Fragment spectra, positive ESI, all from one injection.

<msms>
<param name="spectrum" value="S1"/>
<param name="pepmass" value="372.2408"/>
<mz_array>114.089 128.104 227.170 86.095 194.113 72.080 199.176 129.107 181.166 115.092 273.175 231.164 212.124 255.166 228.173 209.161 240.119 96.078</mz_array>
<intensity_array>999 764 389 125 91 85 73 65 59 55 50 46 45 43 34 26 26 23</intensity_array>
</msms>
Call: By mass alone: 86.095 C5H12N+, 72.080 C4H10N+. RT 3.6 min.

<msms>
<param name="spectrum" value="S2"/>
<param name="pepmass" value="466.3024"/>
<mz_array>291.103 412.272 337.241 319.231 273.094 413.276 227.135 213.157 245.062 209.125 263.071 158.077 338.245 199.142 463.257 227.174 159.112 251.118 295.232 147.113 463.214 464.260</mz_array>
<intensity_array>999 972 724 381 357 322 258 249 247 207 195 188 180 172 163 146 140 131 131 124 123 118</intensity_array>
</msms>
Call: Best ion formula, uncertain: C26H44NO4S+. This scan alone may not settle the call. RT 4.8 min.

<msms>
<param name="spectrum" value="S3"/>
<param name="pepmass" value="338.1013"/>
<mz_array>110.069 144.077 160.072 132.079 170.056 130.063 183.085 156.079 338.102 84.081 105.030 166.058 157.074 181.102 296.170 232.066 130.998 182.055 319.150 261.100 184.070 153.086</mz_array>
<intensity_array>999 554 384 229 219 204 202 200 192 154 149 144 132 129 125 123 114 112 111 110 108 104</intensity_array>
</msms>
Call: By mass alone: 84.081 C5H10N+. Often a marker: 84.081 (lysine or pipecolate immonium); isomers are possible. RT 3.2 min.

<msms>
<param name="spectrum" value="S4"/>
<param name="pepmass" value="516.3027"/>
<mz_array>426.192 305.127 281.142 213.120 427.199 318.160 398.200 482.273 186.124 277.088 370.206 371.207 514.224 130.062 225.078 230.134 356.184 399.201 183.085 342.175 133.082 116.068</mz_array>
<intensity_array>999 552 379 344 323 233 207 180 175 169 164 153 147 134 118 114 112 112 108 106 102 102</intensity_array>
<annotation>"" "" "C12H25O5S+" "" "" "" "C20H32NO5S+" "" "" "" "C19H32NO4S+" "" "" "" "C8H17O5S+" "" "" "C24H31O3S+" "" "C17H28NO4S+" "" ""</annotation>
</msms>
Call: Best ion formula, uncertain: C26H46NO7S+. This scan alone may not settle the call. RT 4.0 min.

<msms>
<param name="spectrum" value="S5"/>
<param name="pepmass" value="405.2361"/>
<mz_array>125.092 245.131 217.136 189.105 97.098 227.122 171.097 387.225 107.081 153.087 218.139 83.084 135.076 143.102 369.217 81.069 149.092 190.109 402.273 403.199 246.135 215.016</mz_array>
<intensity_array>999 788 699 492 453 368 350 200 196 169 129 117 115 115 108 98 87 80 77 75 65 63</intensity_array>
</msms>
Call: Losses from the precursor: H2O to 387.225. By mass alone: 83.084 C6H11+. RT 4.7 min.

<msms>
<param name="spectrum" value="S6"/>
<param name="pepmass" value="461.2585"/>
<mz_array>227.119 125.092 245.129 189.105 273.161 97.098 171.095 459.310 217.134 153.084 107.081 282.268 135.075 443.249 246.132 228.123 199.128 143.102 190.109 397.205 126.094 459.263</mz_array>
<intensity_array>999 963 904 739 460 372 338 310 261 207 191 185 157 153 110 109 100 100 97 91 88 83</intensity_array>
<annotation>"C14H15N2O+" "C6H14NaO+" "" "" "" "" "" "" "C13H17N2O+" "" "" "" "C4H11N2O3+" "C23H36N2NaO5+" "" "" "C9H20NaO3+" "" "" "" "" ""</annotation>
</msms>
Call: Ion C23H38N2NaO6+, likely [M+Na]+ of C23H38N2O6; structure open. This scan alone may not settle the call. RT 5.8 min.

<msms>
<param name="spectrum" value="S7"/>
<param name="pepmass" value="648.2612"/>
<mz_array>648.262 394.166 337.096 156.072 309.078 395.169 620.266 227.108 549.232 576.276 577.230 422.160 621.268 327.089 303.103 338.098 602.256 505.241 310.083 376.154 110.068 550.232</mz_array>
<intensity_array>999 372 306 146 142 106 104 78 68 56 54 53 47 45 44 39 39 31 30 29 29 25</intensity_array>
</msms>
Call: Losses from the precursor: CO to 620.266, CH2O2 to 602.256. RT 4.2 min.

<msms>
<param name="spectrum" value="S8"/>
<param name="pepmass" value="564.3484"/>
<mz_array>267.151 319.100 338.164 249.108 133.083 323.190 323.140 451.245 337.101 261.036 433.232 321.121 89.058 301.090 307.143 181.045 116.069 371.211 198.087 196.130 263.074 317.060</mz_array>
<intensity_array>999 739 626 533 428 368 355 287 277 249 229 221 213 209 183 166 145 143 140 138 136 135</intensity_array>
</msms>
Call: By mass alone: 116.069 C5H10NO2+, 89.058 C4H9O2+. Often a marker: 89.058 (polyethylene glycol unit); isomers are possible. RT 3.3 min.

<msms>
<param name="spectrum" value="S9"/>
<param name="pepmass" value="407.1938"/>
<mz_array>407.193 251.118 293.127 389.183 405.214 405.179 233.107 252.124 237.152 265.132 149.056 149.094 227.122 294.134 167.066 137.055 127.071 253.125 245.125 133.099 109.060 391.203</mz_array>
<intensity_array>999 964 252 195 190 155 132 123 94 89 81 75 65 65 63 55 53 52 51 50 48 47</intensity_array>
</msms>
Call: Losses from the precursor: H2O to 389.183. Tentative formulas, best first: C19H27N4O6+, score 0.42. RT 4.1 min.

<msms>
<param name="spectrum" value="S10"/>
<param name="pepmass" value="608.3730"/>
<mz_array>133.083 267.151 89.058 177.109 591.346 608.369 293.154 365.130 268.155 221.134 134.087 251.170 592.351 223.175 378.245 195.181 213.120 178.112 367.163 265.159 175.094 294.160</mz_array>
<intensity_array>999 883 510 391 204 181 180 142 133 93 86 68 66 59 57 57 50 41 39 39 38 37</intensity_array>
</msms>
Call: Losses from the precursor: NH3 to 591.346. By mass alone: 89.058 C4H9O2+. Often a marker: 89.058 (polyethylene glycol unit); isomers are possible. RT 3.4 min.

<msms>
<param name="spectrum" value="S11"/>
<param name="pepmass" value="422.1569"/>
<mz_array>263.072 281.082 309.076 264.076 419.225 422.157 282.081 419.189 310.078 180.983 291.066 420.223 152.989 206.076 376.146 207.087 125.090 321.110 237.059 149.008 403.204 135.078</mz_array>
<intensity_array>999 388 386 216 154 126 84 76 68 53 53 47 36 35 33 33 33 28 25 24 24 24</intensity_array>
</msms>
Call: Tentative formulas, best first: C19H24N3O8+, score 0.11. RT 5.4 min.

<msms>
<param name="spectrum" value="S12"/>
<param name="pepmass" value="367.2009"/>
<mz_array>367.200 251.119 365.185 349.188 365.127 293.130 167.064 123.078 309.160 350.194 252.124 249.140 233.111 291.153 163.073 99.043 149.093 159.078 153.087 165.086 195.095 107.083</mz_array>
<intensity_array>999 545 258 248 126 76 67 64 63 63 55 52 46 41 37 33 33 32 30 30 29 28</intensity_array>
<annotation>"precursor" "C16H15N2O+" "" "C22H25N2O2+" "" "C18H17N2O2+" "" "C3H11N2O3+" "C19H21N2O2+" "" "" "C17H17N2+" "" "" "" "C5H7O2+" "C5H13N2O3+" "C6H11N2O3+" "" "" "" "C3H11N2O2+"</annotation>
</msms>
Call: Best ion formula, uncertain: C22H27N2O3+. RT 3.8 min.

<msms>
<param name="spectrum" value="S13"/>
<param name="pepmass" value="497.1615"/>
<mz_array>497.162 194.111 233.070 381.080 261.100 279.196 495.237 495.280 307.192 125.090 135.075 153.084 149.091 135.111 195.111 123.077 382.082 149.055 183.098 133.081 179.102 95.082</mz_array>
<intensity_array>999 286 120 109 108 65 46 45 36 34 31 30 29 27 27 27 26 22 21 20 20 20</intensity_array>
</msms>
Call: By mass alone: 135.111 C5H15N2O2+. RT 5.6 min.

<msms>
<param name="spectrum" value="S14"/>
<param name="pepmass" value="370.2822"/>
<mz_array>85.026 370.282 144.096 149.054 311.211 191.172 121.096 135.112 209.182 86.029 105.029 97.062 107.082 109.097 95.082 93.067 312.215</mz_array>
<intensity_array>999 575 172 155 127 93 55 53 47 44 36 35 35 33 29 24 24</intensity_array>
<annotation>"" "precursor" "" "" "C18H28N2NaO+" "" "" "" "" "" "" "" "" "" "" "" ""</annotation>
</msms>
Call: Best ion formula, uncertain: C21H37N3NaO+. Another ion of the same compound would help confirm this. RT 6.0 min.

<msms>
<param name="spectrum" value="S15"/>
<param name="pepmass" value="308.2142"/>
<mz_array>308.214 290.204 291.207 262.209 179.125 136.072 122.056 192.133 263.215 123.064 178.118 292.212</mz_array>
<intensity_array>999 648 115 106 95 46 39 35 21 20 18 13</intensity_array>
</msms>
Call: Losses from the precursor: H2O to 290.204, CH2O2 to 262.209. RT 4.2 min.

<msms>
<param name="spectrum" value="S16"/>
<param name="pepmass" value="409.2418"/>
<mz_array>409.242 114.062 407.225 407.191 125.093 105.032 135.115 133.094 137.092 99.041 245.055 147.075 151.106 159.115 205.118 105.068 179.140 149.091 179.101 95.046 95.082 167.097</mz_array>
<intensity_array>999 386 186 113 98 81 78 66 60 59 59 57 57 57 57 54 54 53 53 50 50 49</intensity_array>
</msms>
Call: By mass alone: 151.106 C5H15N2O3+, 147.075 C5H11N2O3+. RT 5.4 min.

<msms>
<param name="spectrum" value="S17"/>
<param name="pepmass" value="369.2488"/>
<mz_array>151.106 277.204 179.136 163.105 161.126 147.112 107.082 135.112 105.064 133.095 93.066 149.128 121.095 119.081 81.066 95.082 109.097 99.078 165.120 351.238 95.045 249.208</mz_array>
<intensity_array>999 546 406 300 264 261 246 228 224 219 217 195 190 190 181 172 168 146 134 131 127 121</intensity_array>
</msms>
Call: Losses from the precursor: H2O to 351.238. By mass alone: 151.106 C5H15N2O3+, 121.095 C4H13N2O2+. RT 6.3 min.

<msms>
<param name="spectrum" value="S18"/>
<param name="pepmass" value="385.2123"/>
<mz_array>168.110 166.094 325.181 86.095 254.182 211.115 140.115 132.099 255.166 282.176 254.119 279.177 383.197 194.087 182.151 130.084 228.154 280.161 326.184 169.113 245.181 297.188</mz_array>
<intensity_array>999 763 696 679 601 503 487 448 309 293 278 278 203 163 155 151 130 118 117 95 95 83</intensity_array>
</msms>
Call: By mass alone: 86.095 C5H12N+. Often a marker: 86.095 (leucine or isoleucine immonium); isomers are possible. RT 3.2 min.

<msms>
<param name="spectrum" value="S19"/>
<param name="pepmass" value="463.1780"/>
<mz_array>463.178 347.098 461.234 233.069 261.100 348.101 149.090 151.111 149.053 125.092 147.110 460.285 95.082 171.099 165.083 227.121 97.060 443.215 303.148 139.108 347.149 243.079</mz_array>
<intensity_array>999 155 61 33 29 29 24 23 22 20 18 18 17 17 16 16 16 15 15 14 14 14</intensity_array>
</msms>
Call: By mass alone: 149.090 C5H13N2O3+. RT 5.4 min.

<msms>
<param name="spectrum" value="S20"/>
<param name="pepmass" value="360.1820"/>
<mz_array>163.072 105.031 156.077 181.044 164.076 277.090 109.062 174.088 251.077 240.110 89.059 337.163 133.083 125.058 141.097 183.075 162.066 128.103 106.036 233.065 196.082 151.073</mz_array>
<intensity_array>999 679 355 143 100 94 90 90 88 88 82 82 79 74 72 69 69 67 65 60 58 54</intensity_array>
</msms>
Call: Best ion formula, uncertain: C20H26NO5+. Some main peaks are unassigned, so the spectrum may be mixed. RT 3.5 min.

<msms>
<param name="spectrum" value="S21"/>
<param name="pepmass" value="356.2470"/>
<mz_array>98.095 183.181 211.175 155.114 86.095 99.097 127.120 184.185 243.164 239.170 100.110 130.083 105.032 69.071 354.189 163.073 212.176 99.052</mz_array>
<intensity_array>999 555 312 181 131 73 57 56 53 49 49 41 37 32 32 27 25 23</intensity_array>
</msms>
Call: By mass alone: 98.095 C6H12N+, 86.095 C5H12N+. RT 3.6 min.

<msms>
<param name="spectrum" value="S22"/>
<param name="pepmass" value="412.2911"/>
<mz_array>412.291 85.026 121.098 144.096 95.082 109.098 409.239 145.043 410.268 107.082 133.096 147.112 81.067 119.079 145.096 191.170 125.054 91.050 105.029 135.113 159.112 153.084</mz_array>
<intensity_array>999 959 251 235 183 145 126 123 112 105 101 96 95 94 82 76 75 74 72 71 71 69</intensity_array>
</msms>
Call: By mass alone: 119.079 C4H11N2O2+. RT 5.6 min.

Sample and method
Organism or sample type: Homo sapiens
Mass spectrometer: maXis
Preparation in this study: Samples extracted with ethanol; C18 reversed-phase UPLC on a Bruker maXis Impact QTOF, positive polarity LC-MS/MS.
Method: C18 RP-UPLC maXis Impact positive mode
Clinical group: healthy late preterm infant
Material: feces
Tags: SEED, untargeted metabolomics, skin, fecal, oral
